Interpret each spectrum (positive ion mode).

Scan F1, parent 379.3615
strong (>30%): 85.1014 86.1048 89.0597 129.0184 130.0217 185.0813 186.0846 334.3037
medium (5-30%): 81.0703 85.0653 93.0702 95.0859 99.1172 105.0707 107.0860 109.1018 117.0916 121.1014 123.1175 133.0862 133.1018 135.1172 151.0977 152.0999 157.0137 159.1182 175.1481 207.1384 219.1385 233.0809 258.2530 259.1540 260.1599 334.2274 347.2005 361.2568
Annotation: Ion formula C21H48NO4+; adduct and structure open. What was isolated is the M+1 isotope of that ion. Observed at 673 s.

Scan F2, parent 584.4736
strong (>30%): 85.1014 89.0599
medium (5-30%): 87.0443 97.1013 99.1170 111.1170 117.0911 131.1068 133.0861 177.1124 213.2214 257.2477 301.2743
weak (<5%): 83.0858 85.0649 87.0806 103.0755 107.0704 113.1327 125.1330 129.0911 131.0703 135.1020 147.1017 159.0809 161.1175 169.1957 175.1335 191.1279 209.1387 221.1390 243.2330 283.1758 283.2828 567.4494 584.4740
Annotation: Tentatively CCCCCCCCOCCOCCOCCOCCOCCOCCOCCOCCOCCCCCC or a related isomer (C30H62O9, [M+NH4]+). Likely class: Organooxygen compounds. Observed at 674 s.
Annotated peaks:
584.4740 precursor
301.2743 C18H37O3+
257.2477 C16H33O2+
213.2214 C14H29O+
177.1124 C8H17O4+
175.1335 C9H19O3+
133.0861 C6H13O3+
131.1068 C7H15O2+
117.0911 C6H13O2+
111.1170 C8H15+
103.0755 C5H11O2+
99.1170 C7H15+
97.1013 C7H13+
89.0599 C4H9O2+
87.0806 C5H11O+
87.0443 C4H7O2+
85.1014 C6H13+
83.0858 C6H11+

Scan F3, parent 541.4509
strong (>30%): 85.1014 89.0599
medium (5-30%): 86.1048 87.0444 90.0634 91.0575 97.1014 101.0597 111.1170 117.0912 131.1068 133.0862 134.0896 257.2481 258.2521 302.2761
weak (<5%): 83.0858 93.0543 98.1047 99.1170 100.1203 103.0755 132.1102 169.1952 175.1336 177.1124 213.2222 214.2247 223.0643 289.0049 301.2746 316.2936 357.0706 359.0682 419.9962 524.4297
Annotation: Tentatively CCCCCCCCCCCCCCOCCOCCOCCOCCOCCOCCOCCO or a related isomer (C28H58O8, [M+NH4]+). Likely class: Organooxygen compounds. What was isolated is the M+1 isotope of that ion. Observed at 677 s.

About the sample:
Source given for the study: environmental samples
Acquired on: Q Exactive
Study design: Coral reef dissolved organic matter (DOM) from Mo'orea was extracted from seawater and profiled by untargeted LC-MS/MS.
Material: seawater DOM (PPL extract)
Method: Q Exactive LC-MS/MS, PPL extract
Setting: coral reef, Mo'orea
Dataset: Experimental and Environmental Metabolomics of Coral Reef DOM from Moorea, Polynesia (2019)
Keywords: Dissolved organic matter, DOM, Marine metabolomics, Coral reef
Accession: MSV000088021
